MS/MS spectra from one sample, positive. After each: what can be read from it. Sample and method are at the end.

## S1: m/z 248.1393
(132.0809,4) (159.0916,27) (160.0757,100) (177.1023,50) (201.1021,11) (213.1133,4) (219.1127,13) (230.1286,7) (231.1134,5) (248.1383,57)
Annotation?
[M+H]+ of C13H17N3O2; best candidate, uncertain: 3-amino-N-[2-(5-hydroxy-1H-indol-3-yl)ethyl]propanamide, NCCC(=O)NCCc1c[nH]c2ccc(O)cc12. Likely class: Indoles and derivatives. It comes off at 166 s.
Chance of each structure for C13H17N3O2 [M+H]+: 67% 3-amino-N-[2-(5-hydroxy-1H-indol-3-yl)ethyl]propanamide, NCCC(=O)NCCc1c[nH]c2ccc(O)cc12; 33% not listed
Annotated peaks: 132.0809: C9H10N+; 159.0916: C10H11N2+ (loss of C3H7NO2); 160.0757: C10H10NO+ (loss of C3H8N2O); 177.1023: C10H13N2O+ (loss of C3H5NO); 201.1021: C12H13N2O+ (loss of CH5NO); 219.1127: C12H15N2O2+ (loss of CH3N); 230.1286: C13H16N3O+ (loss of H2O); 231.1134: C13H15N2O2+ (loss of NH3); 248.1383: C13H18N3O2+ precursor

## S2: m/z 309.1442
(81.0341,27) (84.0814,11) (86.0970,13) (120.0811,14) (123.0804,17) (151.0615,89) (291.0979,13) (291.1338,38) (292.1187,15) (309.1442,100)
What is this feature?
The ion is C15H21N2O5+. A better scan would help confirm this. It comes off at 166 s.
Annotated peaks: 81.0341: C5H5O+; 84.0814: C5H10N+; 86.0970: C5H12N+; 120.0811: C8H10N+; 151.0615: C5H11O5+; 292.1187: C15H18NO5+ (loss of NH3); 309.1442: C15H21N2O5+ precursor

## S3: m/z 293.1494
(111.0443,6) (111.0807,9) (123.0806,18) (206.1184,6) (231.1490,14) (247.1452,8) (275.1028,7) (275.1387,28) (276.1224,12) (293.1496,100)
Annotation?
Likely formula C15H20N2O4 ([M+H]+, ion C15H21N2O4+). It comes off at 167 s.
Chance of each structure for C15H20N2O4 [M+H]+: 14% Epiderstatin, CC1CC(C)C(O)=NC1=CC(=O)CC1CC(=O)N=C(O)C1; 86% not listed
Annotated peaks: 111.0443: C6H7O2+; 111.0807: C7H11O+; 206.1184: C12H16NO2+ (loss of C3H5NO2); 231.1490: C14H19N2O+ (loss of CH2O3); 247.1452: C14H19N2O2+ (loss of CH2O2); 293.1496: C15H21N2O4+ precursor

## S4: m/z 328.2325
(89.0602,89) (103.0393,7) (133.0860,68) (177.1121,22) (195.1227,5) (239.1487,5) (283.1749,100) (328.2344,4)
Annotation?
Tentative composition C14H34NO7+. Likely class: Organooxygen compounds. It comes off at 168 s.
Annotated peaks: 89.0602: C4H9O2+; 103.0393: C4H7O3+; 177.1121: C8H17O4+; 195.1227: C8H19O5+; 239.1487: C10H23O6+ (loss of C4H11NO); 328.2344: C14H34NO7+ precursor

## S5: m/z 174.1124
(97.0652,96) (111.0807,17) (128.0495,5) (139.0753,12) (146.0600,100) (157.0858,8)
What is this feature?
Likely formula C8H12O3 ([M+NH4]+, ion C8H16NO3+). It comes off at 171 s.
Annotated peaks: 97.0652: C6H9O+ (loss of C2H7NO2); 111.0807: C7H11O+ (loss of CH5NO2); 139.0753: C8H11O2+ (loss of H2O + NH3); 157.0858: C8H13O3+ (loss of NH3)

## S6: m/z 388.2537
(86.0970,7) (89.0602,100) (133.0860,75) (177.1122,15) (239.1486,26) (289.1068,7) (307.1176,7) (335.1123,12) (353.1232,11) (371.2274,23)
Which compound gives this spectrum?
Likely Octaethylene glycol, OCCOCCOCCOCCOCCOCCOCCOCCO (C16H34O9, [M+NH4]+). Likely class: Organooxygen compounds. It comes off at 172 s.
Chance of each structure for C16H34O9 [M+NH4]+: 84% Octaethylene glycol, OCCOCCOCCOCCOCCOCCOCCOCCO; 16% not listed
Annotated peaks: 89.0602: C4H9O2+ (piece *CCOCCO); 177.1122: C8H17O4+ (piece *CCOCCOCCOCCO); 371.2274: C16H35O9+ (loss of NH3)

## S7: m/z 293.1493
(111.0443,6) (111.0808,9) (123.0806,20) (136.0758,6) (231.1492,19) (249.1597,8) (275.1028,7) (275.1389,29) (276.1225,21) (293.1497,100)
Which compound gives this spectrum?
Likely formula C15H20N2O4 ([M+H]+, ion C15H21N2O4+). It comes off at 174 s.
Chance of each structure for C15H20N2O4 [M+H]+: 14% Epiderstatin, CC1CC(C)C(O)=NC1=CC(=O)CC1CC(=O)N=C(O)C1; 86% not listed
Annotated peaks: 111.0443: C6H7O2+; 111.0808: C7H11O+; 136.0758: C8H10NO+; 231.1492: C14H19N2O+ (loss of CH2O3); 249.1597: C14H21N2O2+ (loss of CO2); 275.1389: C15H19N2O3+ (loss of H2O); 293.1497: C15H21N2O4+ precursor

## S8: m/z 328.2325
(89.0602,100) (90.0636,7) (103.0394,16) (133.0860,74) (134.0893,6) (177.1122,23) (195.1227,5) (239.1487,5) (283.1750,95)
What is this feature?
[M+NH4]+ of C14H30O7; best candidate, uncertain: CCOCCOCCOCCOCCOCCOCCO. Likely class: Organooxygen compounds. It comes off at 174 s.
Chance of each structure for C14H30O7 [M+NH4]+: 62% CCOCCOCCOCCOCCOCCOCCO; 38% not listed
Annotated peaks: 89.0602: C4H9O2+; 103.0394: C4H7O3+; 177.1122: C8H17O4+; 195.1227: C8H19O5+; 239.1487: C10H23O6+ (loss of C4H11NO); 283.1750: C12H27O7+ (loss of C2H7N)

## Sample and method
Source given for the study: environmental samples
Mass spectrometer: Q Exactive
Sample metadata: extract: PPL solid-phase extraction; material: seawater dissolved organic matter
Data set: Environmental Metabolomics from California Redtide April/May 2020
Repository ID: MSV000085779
